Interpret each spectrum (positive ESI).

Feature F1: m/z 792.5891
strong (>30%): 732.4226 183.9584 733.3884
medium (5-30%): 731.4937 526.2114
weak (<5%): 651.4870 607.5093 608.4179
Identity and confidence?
Best ion formula, uncertain: C46H83NO7P+. A better scan would help confirm this. Much of the strong signal is not assigned to this ion. Retention 19.9 min.

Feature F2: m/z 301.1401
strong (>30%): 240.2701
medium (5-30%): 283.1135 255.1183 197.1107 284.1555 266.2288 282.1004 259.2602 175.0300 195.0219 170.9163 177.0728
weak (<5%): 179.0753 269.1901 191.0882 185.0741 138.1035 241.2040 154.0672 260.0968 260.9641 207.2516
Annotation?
Ion formula C16H22NaO4+; adduct and structure open. This ion alone may not settle the call. Much of the strong signal is not assigned to this ion. Retention 17.7 min.

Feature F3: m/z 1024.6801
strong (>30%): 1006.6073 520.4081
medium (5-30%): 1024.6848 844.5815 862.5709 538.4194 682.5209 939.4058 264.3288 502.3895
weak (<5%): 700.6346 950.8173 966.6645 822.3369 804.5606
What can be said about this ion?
Best ion formula, uncertain: C52H98NO18+. A better scan would help confirm this. Much of the strong signal is not assigned to this ion. Retention 17.7 min.

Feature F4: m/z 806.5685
strong (>30%): 184.0527
medium (5-30%): 746.4755 747.4796 623.5084 622.5210 [C41H68NO3+]
weak (<5%): 745.4302
What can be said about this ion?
Best ion formula, uncertain: C46H81NO8P+. A better scan would help confirm this. Retention 17.9 min.

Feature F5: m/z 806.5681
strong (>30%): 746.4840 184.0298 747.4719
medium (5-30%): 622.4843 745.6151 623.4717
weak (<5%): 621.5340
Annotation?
Best ion formula, uncertain: C46H81NO8P+. A better scan would help confirm this. Retention 17.6 min.

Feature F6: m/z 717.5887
strong (>30%): 184.0132 576.4843
medium (5-30%): 699.5412 593.4797
weak (<5%): 575.5280 [C33H72N2O3P+] 592.5175
Which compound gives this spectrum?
Likely the lipid SM 35:1;O2 (C40H81N2O6P, [M+H]+). Retention 19.4 min.

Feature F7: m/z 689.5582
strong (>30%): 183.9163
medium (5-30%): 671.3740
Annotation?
Best ion formula, uncertain: C38H78N2O6P+. Much of the strong signal is not assigned to this ion. Retention 17.4 min.

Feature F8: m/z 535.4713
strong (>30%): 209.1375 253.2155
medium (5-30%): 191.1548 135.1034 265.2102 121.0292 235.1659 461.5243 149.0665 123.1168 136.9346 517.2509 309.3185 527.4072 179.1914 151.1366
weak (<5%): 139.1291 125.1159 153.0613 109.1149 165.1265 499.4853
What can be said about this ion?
Best ion formula, uncertain: C34H63O4+. Much of the strong signal is not assigned to this ion. Retention 18.0 min.

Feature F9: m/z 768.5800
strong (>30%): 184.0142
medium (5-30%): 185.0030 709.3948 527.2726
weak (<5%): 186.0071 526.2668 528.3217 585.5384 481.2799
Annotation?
Best ion formula, uncertain: C44H81NO7P+. What was isolated is the M+2 isotope of that ion. Retention 19.6 min.

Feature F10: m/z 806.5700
strong (>30%): 623.5013 747.4935 [C41H73NaO8P+] 146.9818 [C2H5NaO4P+] 806.5669 [precursor]
medium (5-30%): 601.5196 [C39H69O4+] 184.0733
weak (<5%): 491.2539
What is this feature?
Likely the lipid PC 36:3 (C44H82NO8P, [M+Na]+). Retention 19.6 min.

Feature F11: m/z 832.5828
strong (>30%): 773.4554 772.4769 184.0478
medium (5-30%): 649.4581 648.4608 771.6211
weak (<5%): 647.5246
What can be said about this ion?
Best ion formula, uncertain: C48H83NO8P+. A better scan would help confirm this. Much of the strong signal is not assigned to this ion. Retention 18.8 min.

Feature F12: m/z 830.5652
strong (>30%): 647.5018 146.9819 [C2H5NaO4P+]
medium (5-30%): 625.5198 [C41H69O4+] 771.4949 [C43H73NaO8P+] 830.5684 [precursor]
weak (<5%): 515.2540 [C27H41NaO6P+]
Best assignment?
Likely formula C46H82NO8P ([M+Na]+, ion C46H82NNaO8P+). Class: Glycerophospholipids. Retention 18.8 min.

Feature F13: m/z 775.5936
strong (>30%): 146.9818 592.5291 [C37H70NO4+] 570.5477 716.5219 [C39H75NO8P+]
medium (5-30%): 775.5957 [precursor] 474.2975 [C24H45NO6P+] 184.0733 [C5H15NO4P+]
weak (<5%): 272.2968 427.2220 591.5234
Identity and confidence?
Best ion formula, uncertain: C42H84N2O8P+. Class: Glycerophospholipids. A better scan would help confirm this. Retention 19.3 min.

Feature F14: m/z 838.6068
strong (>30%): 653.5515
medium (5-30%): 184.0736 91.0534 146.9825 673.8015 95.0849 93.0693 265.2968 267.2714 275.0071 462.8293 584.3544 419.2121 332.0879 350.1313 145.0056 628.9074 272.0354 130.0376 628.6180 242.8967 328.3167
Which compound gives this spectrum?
Fragments with one fitting formula: 95.0849 C7H11+, 93.0693 C7H9+. No confident formula. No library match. Retention 17.4 min.

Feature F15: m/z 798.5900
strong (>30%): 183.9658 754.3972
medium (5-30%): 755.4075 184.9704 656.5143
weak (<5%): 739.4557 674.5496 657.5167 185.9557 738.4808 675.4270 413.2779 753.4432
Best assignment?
Best ion formula, uncertain: C45H83NO8P+. What was isolated is the M+2 isotope of that ion. Retention 19.8 min.

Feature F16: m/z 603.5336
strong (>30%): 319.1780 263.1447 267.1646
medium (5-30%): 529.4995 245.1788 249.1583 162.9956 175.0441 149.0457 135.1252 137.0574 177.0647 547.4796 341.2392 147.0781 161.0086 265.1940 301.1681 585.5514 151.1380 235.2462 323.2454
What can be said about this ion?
Best ion formula, uncertain: C39H71O4+. A better scan would help confirm this. Much of the strong signal is not assigned to this ion. Retention 17.4 min.

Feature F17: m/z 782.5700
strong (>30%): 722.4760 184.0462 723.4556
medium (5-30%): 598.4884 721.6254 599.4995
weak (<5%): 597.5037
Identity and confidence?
Best ion formula, uncertain: C44H81NO8P+. Much of the strong signal is not assigned to this ion. Retention 19.2 min.

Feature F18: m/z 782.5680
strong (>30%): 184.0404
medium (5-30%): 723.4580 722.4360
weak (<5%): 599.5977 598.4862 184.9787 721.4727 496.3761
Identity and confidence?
Best ion formula, uncertain: C44H81NO8P+. Retention 18.9 min.

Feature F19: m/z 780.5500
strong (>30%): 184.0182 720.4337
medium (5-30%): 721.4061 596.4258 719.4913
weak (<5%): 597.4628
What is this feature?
Best ion formula, uncertain: C44H79NO8P+. Much of the strong signal is not assigned to this ion. Retention 17.6 min.

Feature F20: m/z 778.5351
strong (>30%): 595.4702 146.9819 [C2H5NaO4P+] 573.4881 [C37H65O4+]
medium (5-30%): 719.4626 [C39H69NaO8P+] 184.0734 778.5377 [precursor]
weak (<5%): 463.2227 [C23H37NaO6P+] 313.2740 441.2385
Best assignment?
Best ion formula, uncertain: C42H78NNaO8P+. Class: Glycerophospholipids. Retention 17.9 min.

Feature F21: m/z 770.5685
strong (>30%): 184.0578 646.4800 [C35H69NO7P+] 645.4832 [C36H70O7P+]
What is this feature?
Best ion formula, uncertain: C43H81NO8P+. Class: Glycerophospholipids. Retention 18.1 min.

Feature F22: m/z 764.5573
strong (>30%): 183.9925 [C7H5O4P+•]
medium (5-30%): 524.2473 623.4453 [C36H64O6P+]
weak (<5%): 734.0683 480.3248 706.5905
Annotation?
Likely the lipid PC 36:4 (C44H80NO8P, [M+H-H2O]+). A better scan would help confirm this. Retention 18.3 min.

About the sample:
Organism: Homo sapiens
Acquired on: LTQ Velos ETD
Study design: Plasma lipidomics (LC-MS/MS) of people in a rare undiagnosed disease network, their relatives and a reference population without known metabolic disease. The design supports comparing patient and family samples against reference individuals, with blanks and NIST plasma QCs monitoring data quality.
Material: blood plasma
Method: LC-MS/MS lipidomics positive mode
Clinical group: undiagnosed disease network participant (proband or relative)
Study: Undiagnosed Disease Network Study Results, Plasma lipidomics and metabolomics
